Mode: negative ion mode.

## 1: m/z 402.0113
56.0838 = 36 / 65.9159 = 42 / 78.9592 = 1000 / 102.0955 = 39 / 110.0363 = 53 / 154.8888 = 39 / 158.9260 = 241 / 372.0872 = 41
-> [M-H]- of C9H15N3O11P2; probably Cytidine 5'-diphosphate, N=c1ccn(C2OC(COP(=O)(O)OP(=O)(O)O)C(O)C2O)c(O)n1 or a near isomer. Likely class: Pyrimidine nucleotides. A better scan would help confirm this. tR 14.0 min. CE 77.
Fragment ions: 78.9592: O3P- | 110.0363: C4H4N3O-
Structure candidates for C9H15N3O11P2 [M-H]-, most likely first: 0.43 Cytidine 5'-diphosphate, N=c1ccn(C2OC(COP(=O)(O)OP(=O)(O)O)C(O)C2O)c(O)n1 | 0.05 NC1C(O)C(COP(=O)(O)OP(=O)(O)O)OC1n1ccc(=O)[nH]c1=O | 0.04 Nc1nc(=O)ccn1C1OC(COP(=O)(O)OP(=O)(O)O)C(O)C1O | 0.48 none of these

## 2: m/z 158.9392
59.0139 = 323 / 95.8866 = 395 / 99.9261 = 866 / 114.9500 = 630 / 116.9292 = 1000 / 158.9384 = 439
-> Reads as inorganic or metal-containing ion. tR 14.0 min. CE 77.

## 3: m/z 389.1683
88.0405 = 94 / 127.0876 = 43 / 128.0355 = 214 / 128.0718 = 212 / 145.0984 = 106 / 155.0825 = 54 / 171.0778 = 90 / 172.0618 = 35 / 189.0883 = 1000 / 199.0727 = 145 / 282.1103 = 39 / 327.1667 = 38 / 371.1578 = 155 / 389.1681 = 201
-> [M-H]- of C15H26N4O8; probably alanyl-gamma-glutamyl-meso-diaminopimelic acid, CC(N)C(=O)NC(CCC(=O)NC(CCCC(N)C(=O)O)C(=O)O)C(=O)O or a near isomer. tR 14.0 min. CE 77.
Fragment ions: 88.0405: C3H6NO2- | 127.0876: C6H11N2O- | 128.0355: C5H6NO3- | 128.0718: C6H10NO2- | 145.0984: C6H13N2O2- | 155.0825: C7H11N2O2- | 171.0778: C7H11N2O3- | 189.0883: C7H13N2O4- | 199.0727: C8H11N2O4- | 371.1578: C15H23N4O7- (loss of H2O) | 389.1681: precursor
Structure candidates for C15H26N4O8 [M-H]-, most likely first: 0.74 alanyl-gamma-glutamyl-meso-diaminopimelic acid, CC(N)C(=O)NC(CCC(=O)NC(CCCC(N)C(=O)O)C(=O)O)C(=O)O | 0.05 CC(N)C(=O)NC(CCC(=O)O)C(=O)NC(CCCC(N)C(=O)O)C(=O)O | 0.21 none of these

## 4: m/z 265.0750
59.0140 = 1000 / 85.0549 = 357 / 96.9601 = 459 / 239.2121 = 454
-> Best ion formula, uncertain: C10H17O6S-. A better scan would help confirm this. tR 14.0 min. CE 77.
Fragment ions: 59.0140: C2H3O2- | 96.9601: HO4S-

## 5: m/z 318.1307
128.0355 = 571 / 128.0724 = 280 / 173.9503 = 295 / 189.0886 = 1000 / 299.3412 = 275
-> C12H20N3O7-; most likely C12H21N3O7 as [M-H]-. No structure assigned. Likely class: Carboxylic acids and derivatives. tR 14.0 min. CE 77.
Fragment ions: 128.0355: C5H6NO3- | 128.0724: C6H10NO2- | 189.0886: C7H13N2O4-
Structure candidates for C12H21N3O7 [M-H]-, most likely first: 0.43 gamma-glutamyl-meso-diaminopimelic acid, NC(CCCC(NC(=O)CCC(N)C(=O)O)C(=O)O)C(=O)O | 0.57 none of these

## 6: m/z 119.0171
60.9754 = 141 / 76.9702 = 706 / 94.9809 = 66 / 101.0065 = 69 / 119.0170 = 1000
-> Best ion formula, uncertain: C4H7O2S-. Likely class: Sulfonyls. tR 14.0 min. CE 77.
Fragment ions: 60.9754: CHOS- (loss of C3H6O) | 76.9702: CHO2S- (loss of C3H6) | 101.0065: C4H5OS- (loss of H2O) | 119.0170: precursor

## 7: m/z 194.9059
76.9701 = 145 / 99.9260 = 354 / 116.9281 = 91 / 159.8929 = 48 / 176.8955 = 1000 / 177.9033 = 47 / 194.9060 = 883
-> Reads as inorganic or metal-containing ion. tR 14.0 min. CE 77.

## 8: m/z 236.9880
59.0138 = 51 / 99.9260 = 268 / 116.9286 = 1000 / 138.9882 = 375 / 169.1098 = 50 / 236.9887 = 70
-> Reads as inorganic or metal-containing ion. The spectrum may be mixed. tR 14.0 min. CE 77.

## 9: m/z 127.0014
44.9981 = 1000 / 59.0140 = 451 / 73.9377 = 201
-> Probably not a sample metabolite as such: salt cluster ion, C3H4O4Na-. A better scan would help confirm this. tR 14.0 min. CE 77.

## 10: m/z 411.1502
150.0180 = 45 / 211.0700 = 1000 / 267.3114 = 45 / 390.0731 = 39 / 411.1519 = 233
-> [M+Na-2H]- of C15H26N4O8; probably alanyl-gamma-glutamyl-meso-diaminopimelic acid, CC(N)C(=O)NC(CCC(=O)NC(CCCC(N)C(=O)O)C(=O)O)C(=O)O or a near isomer. This ion alone may not settle the call. tR 14.0 min. CE 77.
Fragment ions: 150.0180: C5H5NNaO3- | 211.0700: C7H12N2NaO4- | 411.1519: precursor

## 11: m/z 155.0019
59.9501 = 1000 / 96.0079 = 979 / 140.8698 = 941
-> Best ion formula, uncertain: C3H7O5S-. A better scan would help confirm this. Much of the strong signal is not assigned to this ion. tR 14.0 min. CE 77.

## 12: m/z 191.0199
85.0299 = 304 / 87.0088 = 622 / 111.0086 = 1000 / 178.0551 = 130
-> [M-H]- of C6H8O7; probably Citric acid, O=C(O)CC(O)(CC(=O)O)C(=O)O or a near isomer. Likely class: Carboxylic acids and derivatives. tR 14.0 min. CE 77.
Fragment ions: 85.0299: C4H5O2- | 87.0088: C3H3O3- | 111.0086: C5H3O3- (loss of CH4O4)
Structure candidates for C6H8O7 [M-H]-, most likely first: 0.44 Citric acid, O=C(O)CC(O)(CC(=O)O)C(=O)O | 0.56 none of these

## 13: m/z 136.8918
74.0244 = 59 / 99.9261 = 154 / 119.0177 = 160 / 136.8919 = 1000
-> Reads as inorganic or metal-containing ion. A better scan would help confirm this. The spectrum may be mixed. tR 14.1 min. CE 77.

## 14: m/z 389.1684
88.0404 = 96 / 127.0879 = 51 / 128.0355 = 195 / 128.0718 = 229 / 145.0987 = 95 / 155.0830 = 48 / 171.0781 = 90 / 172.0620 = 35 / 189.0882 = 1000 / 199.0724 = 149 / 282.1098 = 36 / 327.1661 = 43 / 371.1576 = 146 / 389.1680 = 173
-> [M-H]- of C15H26N4O8; probably alanyl-gamma-glutamyl-meso-diaminopimelic acid, CC(N)C(=O)NC(CCC(=O)NC(CCCC(N)C(=O)O)C(=O)O)C(=O)O or a near isomer. tR 14.1 min. CE 77.
Fragment ions: 88.0404: C3H6NO2- | 127.0879: C6H11N2O- | 128.0355: C5H6NO3- | 128.0718: C6H10NO2- | 145.0987: C6H13N2O2- | 155.0830: C7H11N2O2- | 171.0781: C7H11N2O3- | 189.0882: C7H13N2O4- | 199.0724: C8H11N2O4- | 371.1576: C15H23N4O7- (loss of H2O) | 389.1680: precursor
Structure candidates for C15H26N4O8 [M-H]-, most likely first: 0.74 alanyl-gamma-glutamyl-meso-diaminopimelic acid, CC(N)C(=O)NC(CCC(=O)NC(CCCC(N)C(=O)O)C(=O)O)C(=O)O | 0.05 CC(N)C(=O)NC(CCC(=O)O)C(=O)NC(CCCC(N)C(=O)O)C(=O)O | 0.21 none of these

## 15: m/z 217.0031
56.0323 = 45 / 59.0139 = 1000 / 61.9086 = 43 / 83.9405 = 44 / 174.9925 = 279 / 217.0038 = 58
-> Losses from the precursor: C2H2O to 174.9925. No formula scored well. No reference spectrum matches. tR 14.1 min. CE 77.

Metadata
Organism: Escherichia coli
Mass spectrometer: Thermo Orbitrap Exploris 240
Sample metadata: strain: clinical isolate; dose: 4x MIC; time: 0 h; material: bacterial cell pellet
Title: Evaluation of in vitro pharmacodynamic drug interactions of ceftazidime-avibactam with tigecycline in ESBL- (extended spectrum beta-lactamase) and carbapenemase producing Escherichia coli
